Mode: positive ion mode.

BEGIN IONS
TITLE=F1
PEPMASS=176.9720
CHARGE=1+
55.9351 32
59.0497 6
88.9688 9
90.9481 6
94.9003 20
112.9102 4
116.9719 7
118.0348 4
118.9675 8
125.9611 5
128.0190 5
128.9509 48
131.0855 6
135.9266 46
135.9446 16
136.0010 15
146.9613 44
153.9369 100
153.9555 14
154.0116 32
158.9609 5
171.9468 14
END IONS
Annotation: Reads as inorganic or metal-containing ion. Eluted at 30 s.

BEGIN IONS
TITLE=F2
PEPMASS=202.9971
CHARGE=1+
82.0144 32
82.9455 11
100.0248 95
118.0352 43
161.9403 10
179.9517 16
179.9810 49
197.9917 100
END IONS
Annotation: Probably not a sample metabolite as such: magnesium adduct ion, MgC4H7N2O4S+. Eluted at 43 s.

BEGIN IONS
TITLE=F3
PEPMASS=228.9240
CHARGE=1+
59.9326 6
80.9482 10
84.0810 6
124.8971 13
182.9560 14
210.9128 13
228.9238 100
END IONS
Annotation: Reads as inorganic or metal-containing ion. Eluted at 44 s.

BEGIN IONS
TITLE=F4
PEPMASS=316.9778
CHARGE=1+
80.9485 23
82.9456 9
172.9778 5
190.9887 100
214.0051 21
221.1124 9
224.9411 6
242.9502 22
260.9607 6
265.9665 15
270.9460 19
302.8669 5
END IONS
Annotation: Reads as inorganic or metal-containing ion. Eluted at 46 s.

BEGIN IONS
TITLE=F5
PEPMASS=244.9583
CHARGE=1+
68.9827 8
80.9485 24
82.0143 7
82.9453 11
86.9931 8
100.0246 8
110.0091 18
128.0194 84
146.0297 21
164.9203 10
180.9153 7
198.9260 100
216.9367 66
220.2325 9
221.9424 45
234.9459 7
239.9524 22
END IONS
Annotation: Reads as inorganic or metal-containing ion. Eluted at 46 s.

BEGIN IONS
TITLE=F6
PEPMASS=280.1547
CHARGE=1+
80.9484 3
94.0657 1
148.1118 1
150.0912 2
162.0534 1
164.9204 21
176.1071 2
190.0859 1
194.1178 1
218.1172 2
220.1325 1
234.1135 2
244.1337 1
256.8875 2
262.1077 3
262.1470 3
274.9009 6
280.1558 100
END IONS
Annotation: Ion formula probably C15H22NO4+. A better scan would help confirm this. Eluted at 51 s.

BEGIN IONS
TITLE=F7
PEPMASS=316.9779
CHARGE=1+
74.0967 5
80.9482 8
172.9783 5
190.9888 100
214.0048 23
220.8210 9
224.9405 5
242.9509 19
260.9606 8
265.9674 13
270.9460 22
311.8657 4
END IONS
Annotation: Reads as inorganic or metal-containing ion. Eluted at 52 s.

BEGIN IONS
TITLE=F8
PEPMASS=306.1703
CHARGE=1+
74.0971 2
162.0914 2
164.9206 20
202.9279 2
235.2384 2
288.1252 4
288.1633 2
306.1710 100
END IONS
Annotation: Ion formula probably C17H24NO4+. A better scan would help confirm this. Eluted at 52 s.

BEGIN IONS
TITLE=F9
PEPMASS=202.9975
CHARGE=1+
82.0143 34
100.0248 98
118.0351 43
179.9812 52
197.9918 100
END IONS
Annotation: Probably not a sample metabolite as such: magnesium adduct ion, MgC4H7N2O4S+. Eluted at 54 s.

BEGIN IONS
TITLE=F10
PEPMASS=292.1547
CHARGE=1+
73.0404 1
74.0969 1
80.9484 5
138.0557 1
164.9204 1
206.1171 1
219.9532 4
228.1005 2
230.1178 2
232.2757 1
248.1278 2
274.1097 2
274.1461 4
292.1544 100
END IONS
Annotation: Ion formula C16H22NO4+; adduct and structure open. A better scan would help confirm this. Eluted at 55 s.

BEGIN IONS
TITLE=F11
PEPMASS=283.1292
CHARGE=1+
64.0166 4
80.9484 6
81.0346 3 C5H5O+
151.0871 6 C8H11N2O+ (loss of C5H8O4)
164.9207 13
175.0874 6 C10H11N2O+ (loss of C3H8O4)
178.0887 3
193.0975 4 C10H13N2O2+ (loss of C3H6O3)
219.0774 7 C11H11N2O3+ (loss of C2H8O2)
220.0969 6 C12H14NO3+ (loss of CH5NO2)
221.0924 6 C11H13N2O3+ (loss of C2H6O2)
221.1286 9 C12H17N2O2+ (loss of CH2O3)
237.0876 7 C11H13N2O4+ (loss of C2H6O)
237.1234 6 C12H17N2O3+ (loss of CH2O2)
247.0715 7
247.1087 9 C13H15N2O3+ (loss of 2 H2O)
265.0821 21
265.1192 18 C13H17N2O4+ (loss of H2O)
265.1547 6
266.1024 4 C13H16NO5+ (loss of NH3)
268.9771 15
283.1308 100 C13H19N2O5+ precursor
END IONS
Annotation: Ion formula probably C13H19N2O5+. A better scan would help confirm this. Eluted at 55 s.

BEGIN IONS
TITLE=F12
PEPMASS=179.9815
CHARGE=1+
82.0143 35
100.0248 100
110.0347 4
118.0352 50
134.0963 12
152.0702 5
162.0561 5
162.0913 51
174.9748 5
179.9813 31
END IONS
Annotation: Precursor loses SO3 to 100.0248. Eluted at 56 s.

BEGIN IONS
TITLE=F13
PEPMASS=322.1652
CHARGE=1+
55.0184 2 C3H3O+
70.0661 2 C4H8N+
74.0970 5 C4H12N+
84.8972 2
110.0604 2 C6H8NO+
166.1231 5 C10H16NO+ (loss of C7H8O4)
186.1256 2
198.1231 2
304.0858 2
304.1244 5
304.1606 3
305.1139 2
322.1648 100 C17H24NO5+ precursor
END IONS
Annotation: Ion formula probably C17H24NO5+. A better scan would help confirm this. Eluted at 56 s.

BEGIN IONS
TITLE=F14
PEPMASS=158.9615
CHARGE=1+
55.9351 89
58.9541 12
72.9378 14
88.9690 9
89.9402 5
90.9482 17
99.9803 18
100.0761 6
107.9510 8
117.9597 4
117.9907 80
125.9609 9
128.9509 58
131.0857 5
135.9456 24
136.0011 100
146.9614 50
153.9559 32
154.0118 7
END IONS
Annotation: Reads as inorganic or metal-containing ion. Eluted at 57 s.

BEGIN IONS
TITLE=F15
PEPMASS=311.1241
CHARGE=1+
74.0971 8 C4H12N+
80.9484 7
119.0862 6 C9H11+ (loss of C5H8N2O6)
122.0711 7
133.0646 5 C9H9O+ (loss of C5H10N2O5)
178.0857 6 C10H12NO2+ (loss of C4H7NO4)
203.1178 6 C12H15N2O+ (loss of C2H4O5)
222.0770 6 C11H12NO4+ (loss of C3H7NO2)
223.1406 6
223.1628 8
231.1124 8 C13H15N2O2+ (loss of CH4O4)
233.0912 5
247.1075 22 C13H15N2O3+ (loss of CH2O2 + H2O)
248.0908 6
249.1249 12 C13H17N2O3+ (loss of CH2O3)
265.1190 12 C13H17N2O4+ (loss of CH2O2)
275.1019 18
288.8359 6
293.0765 10
293.1129 61 C14H17N2O5+ (loss of H2O)
293.1535 15
311.1237 100 C14H19N2O6+ precursor
END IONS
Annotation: Likely formula C14H18N2O6 ([M+H]+, ion C14H19N2O6+). Class: Carboxylic acids and derivatives. Eluted at 58 s.

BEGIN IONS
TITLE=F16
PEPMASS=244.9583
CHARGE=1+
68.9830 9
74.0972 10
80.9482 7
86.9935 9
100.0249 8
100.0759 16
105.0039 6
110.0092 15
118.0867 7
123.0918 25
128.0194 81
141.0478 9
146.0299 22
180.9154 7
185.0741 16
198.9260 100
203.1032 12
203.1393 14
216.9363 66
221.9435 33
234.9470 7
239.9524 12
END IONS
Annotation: No confident match or formula. Eluted at 58 s.

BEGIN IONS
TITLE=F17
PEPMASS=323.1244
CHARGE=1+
51.9554 6
55.0187 5 C3H3O+
74.0971 26 C4H12N+
80.9482 5
99.0445 4 C5H7O2+
135.1146 4
138.0555 5 C7H8NO2+ (loss of C8H11NO4)
161.0603 5 C10H9O2+ (loss of C5H10N2O4)
196.9445 5
206.0818 5 C11H12NO3+ (loss of C4H7NO3)
214.9566 6
219.1127 5 C12H15N2O2+ (loss of C3H4O4)
237.9713 9
260.0915 6 C14H14NO4+ (loss of CH5NO2)
261.0885 5 C13H13N2O4+ (loss of C2H6O2)
277.0839 6
277.1183 11 C14H17N2O4+ (loss of CH2O2)
287.1024 10 C15H15N2O4+ (loss of 2 H2O)
305.0791 6
305.1134 27 C15H17N2O5+ (loss of H2O)
305.1510 15
323.1242 100 C15H19N2O6+ precursor
END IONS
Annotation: Ion formula C15H19N2O6+; adduct and structure open. A better scan would help confirm this. Eluted at 59 s.

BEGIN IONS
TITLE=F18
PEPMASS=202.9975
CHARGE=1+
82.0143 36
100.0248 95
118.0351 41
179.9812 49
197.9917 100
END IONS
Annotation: Probably not a sample metabolite as such: magnesium adduct ion, MgC4H7N2O4S+. Eluted at 59 s.

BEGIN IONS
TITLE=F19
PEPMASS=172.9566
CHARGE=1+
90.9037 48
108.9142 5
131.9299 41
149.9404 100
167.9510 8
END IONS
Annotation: Reads as inorganic or metal-containing ion. Eluted at 60 s.

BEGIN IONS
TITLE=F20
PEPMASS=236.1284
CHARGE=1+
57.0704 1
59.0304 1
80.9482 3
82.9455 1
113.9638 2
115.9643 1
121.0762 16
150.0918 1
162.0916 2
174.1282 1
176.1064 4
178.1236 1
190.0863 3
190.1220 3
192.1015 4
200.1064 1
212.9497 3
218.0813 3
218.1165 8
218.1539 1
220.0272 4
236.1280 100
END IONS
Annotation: Ion formula C13H18NO3+; adduct and structure open. A better scan would help confirm this. Eluted at 60 s.

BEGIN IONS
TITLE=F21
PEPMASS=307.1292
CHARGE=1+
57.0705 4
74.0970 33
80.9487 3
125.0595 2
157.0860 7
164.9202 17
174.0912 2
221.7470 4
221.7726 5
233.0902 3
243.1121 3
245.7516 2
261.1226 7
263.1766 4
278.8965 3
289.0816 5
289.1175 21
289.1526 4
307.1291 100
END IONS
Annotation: Ion formula probably C15H19N2O5+. A better scan would help confirm this. Eluted at 61 s.

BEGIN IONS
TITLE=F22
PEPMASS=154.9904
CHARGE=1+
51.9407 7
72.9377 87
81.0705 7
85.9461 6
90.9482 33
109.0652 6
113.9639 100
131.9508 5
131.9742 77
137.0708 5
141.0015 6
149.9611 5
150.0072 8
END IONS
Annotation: Reads as inorganic or metal-containing ion. Eluted at 61 s.

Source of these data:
Source given for the study: environmental samples
Instrument: Q Exactive
Run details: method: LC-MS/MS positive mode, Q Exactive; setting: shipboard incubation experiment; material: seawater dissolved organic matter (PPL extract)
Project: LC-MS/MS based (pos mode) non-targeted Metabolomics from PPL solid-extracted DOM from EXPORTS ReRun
